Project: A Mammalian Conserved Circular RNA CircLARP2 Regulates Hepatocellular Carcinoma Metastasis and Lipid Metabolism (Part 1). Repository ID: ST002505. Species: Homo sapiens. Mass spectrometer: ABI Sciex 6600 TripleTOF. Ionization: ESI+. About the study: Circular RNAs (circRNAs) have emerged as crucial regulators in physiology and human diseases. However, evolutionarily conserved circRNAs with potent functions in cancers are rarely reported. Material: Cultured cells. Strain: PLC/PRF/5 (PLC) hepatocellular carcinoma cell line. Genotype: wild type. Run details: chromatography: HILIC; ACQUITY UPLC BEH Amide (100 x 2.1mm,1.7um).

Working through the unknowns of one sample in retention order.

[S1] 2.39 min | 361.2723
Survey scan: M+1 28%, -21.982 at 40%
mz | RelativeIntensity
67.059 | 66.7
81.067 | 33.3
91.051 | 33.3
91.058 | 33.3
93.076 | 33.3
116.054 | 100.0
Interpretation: Best ion formula, uncertain: C23H37O3+. This scan alone may not settle the call. Much of the strong signal is not assigned to this ion.

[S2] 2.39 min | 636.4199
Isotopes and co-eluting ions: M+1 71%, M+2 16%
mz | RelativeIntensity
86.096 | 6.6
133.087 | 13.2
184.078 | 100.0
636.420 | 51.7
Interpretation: The ion is C32H63NO9P+. This scan alone may not settle the call. Much of the strong signal is not assigned to this ion.

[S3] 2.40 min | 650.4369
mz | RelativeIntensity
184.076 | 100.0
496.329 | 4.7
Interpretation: Tentatively the lipid PC 25:1;O (C33H64NO9P, [M+H]+). This scan alone may not settle the call.
Annotated peaks: 184.076: C12H10NO+

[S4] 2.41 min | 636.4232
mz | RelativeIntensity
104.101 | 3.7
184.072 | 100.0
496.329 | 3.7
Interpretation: Ion C32H63NO9P+, likely [M+H]+ of C32H62NO9P; structure open.
Annotated peaks: 184.072: C5H15NO4P+

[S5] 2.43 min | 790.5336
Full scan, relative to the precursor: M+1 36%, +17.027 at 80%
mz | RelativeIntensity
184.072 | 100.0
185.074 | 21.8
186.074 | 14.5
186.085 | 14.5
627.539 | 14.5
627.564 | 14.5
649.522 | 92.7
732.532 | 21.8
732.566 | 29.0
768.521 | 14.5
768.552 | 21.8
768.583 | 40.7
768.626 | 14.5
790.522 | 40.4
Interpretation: Best ion formula, uncertain: C45H77NO8P+.
Annotated peaks: 184.072: C5H15NO4P+; 649.522: C43H69O4+; 732.532: C43H75NO6P+ loss of C2H2O2

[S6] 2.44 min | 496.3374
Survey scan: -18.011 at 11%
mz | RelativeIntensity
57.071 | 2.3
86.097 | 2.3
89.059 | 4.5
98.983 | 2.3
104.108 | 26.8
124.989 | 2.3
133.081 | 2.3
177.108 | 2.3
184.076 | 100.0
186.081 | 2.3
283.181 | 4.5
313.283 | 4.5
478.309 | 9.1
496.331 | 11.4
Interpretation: The ion is C24H51NO7P+. This scan alone may not settle the call.
Annotated peaks: 184.076: C12H10NO+

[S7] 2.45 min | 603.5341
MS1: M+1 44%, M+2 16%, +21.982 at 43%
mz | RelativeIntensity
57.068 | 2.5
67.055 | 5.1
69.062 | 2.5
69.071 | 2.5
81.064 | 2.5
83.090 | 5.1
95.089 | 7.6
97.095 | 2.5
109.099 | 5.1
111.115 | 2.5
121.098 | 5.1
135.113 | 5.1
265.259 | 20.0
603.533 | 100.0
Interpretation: Best ion formula, uncertain: C39H71O4+. This scan alone may not settle the call.

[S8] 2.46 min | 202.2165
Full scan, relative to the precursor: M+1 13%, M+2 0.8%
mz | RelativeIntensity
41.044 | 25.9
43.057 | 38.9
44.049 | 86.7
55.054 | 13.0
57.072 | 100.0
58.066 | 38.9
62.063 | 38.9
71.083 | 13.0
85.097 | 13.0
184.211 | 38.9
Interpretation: Ion C12H28NO+, likely [M+H]+ of C12H27NO; structure open. Much of the strong signal is not assigned to this ion.

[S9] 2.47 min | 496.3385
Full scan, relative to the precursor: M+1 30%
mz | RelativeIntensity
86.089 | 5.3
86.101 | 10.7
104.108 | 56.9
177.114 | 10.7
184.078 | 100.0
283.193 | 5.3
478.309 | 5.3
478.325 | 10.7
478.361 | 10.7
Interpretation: The ion is C24H51NO7P+. This scan alone may not settle the call. Much of the strong signal is not assigned to this ion.

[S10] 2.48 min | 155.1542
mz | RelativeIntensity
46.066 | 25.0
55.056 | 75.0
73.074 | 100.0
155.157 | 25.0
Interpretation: Best ion formula, uncertain: C9H19N2+. This scan alone may not settle the call. Much of the strong signal is not assigned to this ion.

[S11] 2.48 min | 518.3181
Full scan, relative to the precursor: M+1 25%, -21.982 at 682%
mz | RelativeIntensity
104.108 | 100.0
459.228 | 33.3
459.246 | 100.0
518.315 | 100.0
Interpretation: The ion is C24H50NNaO7P+.

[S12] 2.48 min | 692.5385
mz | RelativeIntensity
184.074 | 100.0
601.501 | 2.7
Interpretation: Best ion formula, uncertain: C38H77NO7P+. The selected precursor is its M+2 isotope peak.

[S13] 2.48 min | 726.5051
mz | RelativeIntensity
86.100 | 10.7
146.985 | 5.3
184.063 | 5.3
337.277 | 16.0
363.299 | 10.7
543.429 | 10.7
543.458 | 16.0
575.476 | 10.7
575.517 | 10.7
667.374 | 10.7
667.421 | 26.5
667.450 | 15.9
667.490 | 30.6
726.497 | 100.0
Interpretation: Tentatively the lipid PC 30:1 (C38H74NO8P, [M+Na]+).
Annotated peaks: 146.985: C4H4O4P+; 575.476: C33H68O5P+; 575.517: C34H72O4P+; 726.497: C38H74NNaO8P+ (precursor)

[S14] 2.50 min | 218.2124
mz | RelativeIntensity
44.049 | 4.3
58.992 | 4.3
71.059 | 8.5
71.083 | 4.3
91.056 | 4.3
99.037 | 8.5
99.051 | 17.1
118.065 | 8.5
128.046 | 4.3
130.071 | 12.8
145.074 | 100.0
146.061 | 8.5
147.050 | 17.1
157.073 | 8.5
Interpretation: Not annotated. The spectrum may be mixed.

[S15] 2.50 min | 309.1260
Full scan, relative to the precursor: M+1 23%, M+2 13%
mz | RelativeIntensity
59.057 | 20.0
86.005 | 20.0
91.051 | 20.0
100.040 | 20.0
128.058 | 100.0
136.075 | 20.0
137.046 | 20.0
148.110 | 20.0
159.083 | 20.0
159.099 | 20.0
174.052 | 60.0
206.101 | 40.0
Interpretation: Likely benzylpenilloic acid, CC1(C)SC(CNC(=O)Cc2ccccc2)NC1C(=O)O (C15H20N2O3S, [M+H]+). This scan alone may not settle the call.
Chance of each structure for C15H20N2O3S [M+H]+: benzylpenilloic acid, CC1(C)SC(CNC(=O)Cc2ccccc2)NC1C(=O)O (74%); none of these (26%)
Annotated peaks: 86.005: C3H4NS+; 91.051: C2H7N2O2+; 100.040: C4H6NO2+; 136.075: C8H10NO+; 159.083: C8H15OS+; 206.101: C12H16NS+

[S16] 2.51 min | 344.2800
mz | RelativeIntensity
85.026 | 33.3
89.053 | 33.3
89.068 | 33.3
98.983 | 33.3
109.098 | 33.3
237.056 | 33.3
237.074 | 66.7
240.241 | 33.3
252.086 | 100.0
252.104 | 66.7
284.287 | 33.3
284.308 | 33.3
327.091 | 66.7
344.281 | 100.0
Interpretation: Best ion formula, uncertain: C19H38NO4+. This scan alone may not settle the call. Much of the strong signal is not assigned to this ion.

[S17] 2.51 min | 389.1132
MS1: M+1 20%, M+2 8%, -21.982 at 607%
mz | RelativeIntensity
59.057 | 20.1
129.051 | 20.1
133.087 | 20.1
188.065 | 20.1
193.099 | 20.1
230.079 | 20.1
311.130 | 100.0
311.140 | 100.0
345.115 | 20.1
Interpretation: Best ion formula, uncertain: C17H22N2NaO5S+. This scan alone may not settle the call.

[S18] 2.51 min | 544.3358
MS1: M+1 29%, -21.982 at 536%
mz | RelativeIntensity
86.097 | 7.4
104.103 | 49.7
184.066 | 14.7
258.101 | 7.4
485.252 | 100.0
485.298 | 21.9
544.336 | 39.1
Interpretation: Best ion formula, uncertain: C28H51NO7P+. This scan alone may not settle the call.

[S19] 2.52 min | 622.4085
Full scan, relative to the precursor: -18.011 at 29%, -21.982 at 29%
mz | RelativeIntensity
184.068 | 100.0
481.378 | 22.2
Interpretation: Best ion formula, uncertain: C31H61NO9P+. This scan alone may not settle the call.

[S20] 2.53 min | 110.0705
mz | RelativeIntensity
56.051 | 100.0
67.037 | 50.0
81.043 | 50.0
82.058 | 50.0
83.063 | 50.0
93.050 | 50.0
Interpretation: The ion is C5H8N3+. This scan alone may not settle the call. Much of the strong signal is not assigned to this ion.

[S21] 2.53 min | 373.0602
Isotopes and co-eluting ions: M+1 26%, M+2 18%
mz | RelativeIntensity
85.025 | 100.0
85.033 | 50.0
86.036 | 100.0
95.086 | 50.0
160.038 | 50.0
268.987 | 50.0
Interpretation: The ion is C16H18KN2O4S+. Class: Peptidomimetics. Another ion of the same compound would help confirm this.
Annotated peaks: 95.086: C7H11+; 160.038: C9H6NO2+

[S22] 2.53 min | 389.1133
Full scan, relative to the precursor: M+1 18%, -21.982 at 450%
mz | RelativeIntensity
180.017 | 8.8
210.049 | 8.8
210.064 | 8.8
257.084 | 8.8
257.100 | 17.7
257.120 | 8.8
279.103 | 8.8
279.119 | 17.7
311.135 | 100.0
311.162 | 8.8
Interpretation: [M+Na]+ of C17H22N2O5S; best candidate, uncertain: COC(=O)C(NC(=O)Cc1ccccc1)C1NC(C(=O)O)C(C)(C)S1.
Chance of each structure for C17H22N2O5S [M+Na]+: COC(=O)C(NC(=O)Cc1ccccc1)C1NC(C(=O)O)C(C)(C)S1 (66%); none of these (34%)
Annotated peaks: 257.084: C12H17O4S+; 257.100: C16H17OS+; 279.119: C13H20NaO5+; 311.135: C16H20N2NaO3+ loss of CH2O2S

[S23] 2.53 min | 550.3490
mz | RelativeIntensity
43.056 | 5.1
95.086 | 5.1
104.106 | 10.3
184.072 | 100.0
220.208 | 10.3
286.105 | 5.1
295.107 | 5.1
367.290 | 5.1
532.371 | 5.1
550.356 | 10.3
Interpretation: Tentatively the lipid PC 19:1 (C27H52NO8P, [M+H]+). Another ion of the same compound would help confirm this. The spectrum may be mixed.
Annotated peaks: 95.086: C7H11+; 104.106: C5H14NO+; 184.072: C5H15NO4P+; 295.107: C15H20O4P+

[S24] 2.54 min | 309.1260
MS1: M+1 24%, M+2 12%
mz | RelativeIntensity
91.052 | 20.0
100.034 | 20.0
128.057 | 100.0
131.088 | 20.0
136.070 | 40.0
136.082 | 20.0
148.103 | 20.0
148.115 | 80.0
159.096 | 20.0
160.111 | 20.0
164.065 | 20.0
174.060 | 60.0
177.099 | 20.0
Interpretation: [M+H]+ of C15H20N2O3S; best candidate, uncertain: benzylpenilloic acid, CC1(C)SC(CNC(=O)Cc2ccccc2)NC1C(=O)O.

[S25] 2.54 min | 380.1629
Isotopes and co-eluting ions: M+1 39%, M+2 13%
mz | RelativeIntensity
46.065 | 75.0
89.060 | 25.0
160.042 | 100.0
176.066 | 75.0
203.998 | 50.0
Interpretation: Small ions: 89.060 C4H9O2+, 46.065 C2H8N+. Formula candidates: C18H26N3O4S+, score 0.37.

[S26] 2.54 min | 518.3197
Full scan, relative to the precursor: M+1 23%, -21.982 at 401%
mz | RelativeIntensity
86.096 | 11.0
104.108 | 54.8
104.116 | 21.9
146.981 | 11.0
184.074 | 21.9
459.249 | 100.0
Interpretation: Likely the lipid LPC 16:0 (C24H50NO7P, [M+Na]+).
Annotated peaks: 86.096: C5H12N+; 146.981: C2H5NaO4P+; 459.249: C21H41NaO7P+ loss of C3H9N

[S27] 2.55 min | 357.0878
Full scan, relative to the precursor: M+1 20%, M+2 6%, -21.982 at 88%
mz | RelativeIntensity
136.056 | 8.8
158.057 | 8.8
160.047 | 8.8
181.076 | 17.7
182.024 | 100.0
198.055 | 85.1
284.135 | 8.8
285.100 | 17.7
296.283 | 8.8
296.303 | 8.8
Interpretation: Tentatively Penicillin G, CC1(C)SC2C(NC(=O)Cc3ccccc3)C(=O)N2C1C(=O)O or a related isomer (C16H18N2O4S, [M+Na]+).
Chance of each structure for C16H18N2O4S [M+Na]+: Penicillin G, CC1(C)SC2C(NC(=O)Cc3ccccc3)C(=O)N2C1C(=O)O (69%); CC1(C)SC(C2N=C(Cc3ccccc3)OC2=O)NC1C(=O)O (5%); benzylpenillic acid, CC1(C)SC2C(C(=O)O)N=C(Cc3ccccc3)N2C1C(=O)O (4%); none of these (22%)
Annotated peaks: 158.057: C8H9NNaO+

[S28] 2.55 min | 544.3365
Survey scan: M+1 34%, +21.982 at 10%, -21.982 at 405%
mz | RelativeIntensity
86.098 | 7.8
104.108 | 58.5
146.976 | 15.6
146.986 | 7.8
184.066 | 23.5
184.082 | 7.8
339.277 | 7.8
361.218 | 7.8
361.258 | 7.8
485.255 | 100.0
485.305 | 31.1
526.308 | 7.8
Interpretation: Best ion formula, uncertain: C28H51NO7P+. This scan alone may not settle the call.

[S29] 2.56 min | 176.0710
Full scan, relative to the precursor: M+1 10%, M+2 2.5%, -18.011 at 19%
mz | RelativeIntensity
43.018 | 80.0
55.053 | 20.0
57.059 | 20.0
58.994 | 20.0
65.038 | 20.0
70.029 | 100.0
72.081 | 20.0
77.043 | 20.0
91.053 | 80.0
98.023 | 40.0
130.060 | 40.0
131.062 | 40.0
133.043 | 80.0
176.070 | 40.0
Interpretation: The ion is C10H10NO2+. Possibly formed in the source.
